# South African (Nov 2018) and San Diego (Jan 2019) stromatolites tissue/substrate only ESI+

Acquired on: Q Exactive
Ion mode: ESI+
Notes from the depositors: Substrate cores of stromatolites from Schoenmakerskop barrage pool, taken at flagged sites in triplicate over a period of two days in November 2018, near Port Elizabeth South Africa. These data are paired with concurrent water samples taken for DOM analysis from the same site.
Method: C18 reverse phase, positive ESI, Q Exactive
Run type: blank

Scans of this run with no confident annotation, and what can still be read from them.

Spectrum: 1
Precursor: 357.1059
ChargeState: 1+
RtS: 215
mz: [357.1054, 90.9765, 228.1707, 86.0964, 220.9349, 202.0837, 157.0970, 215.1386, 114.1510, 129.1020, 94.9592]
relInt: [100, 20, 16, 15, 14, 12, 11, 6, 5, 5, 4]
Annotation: Ion formula probably C16H18N2NaO6+. Another ion of the same compound would help confirm this.

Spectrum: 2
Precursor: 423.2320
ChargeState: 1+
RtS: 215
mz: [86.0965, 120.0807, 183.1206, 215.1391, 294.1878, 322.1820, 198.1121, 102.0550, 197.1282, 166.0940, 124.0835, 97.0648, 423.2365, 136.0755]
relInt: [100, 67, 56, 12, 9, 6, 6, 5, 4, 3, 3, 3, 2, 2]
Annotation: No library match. Ranked ion formulas (unconfirmed): C22H35N2O4S+, score 0.10. Fragments with one fitting formula: 120.0807 C8H10N+, 102.0550 C4H8NO2+, 86.0965 C5H12N+.

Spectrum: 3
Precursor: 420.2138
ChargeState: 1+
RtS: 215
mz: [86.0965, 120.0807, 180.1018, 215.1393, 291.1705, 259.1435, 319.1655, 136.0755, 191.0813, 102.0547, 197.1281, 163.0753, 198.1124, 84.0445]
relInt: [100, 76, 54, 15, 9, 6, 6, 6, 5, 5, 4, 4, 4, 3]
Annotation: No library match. Ranked ion formulas (unconfirmed): C21H30N3O6+, score 0.14. Fragments with one fitting formula: 136.0755 C8H10NO+, 120.0807 C8H10N+, 86.0965 C5H12N+.
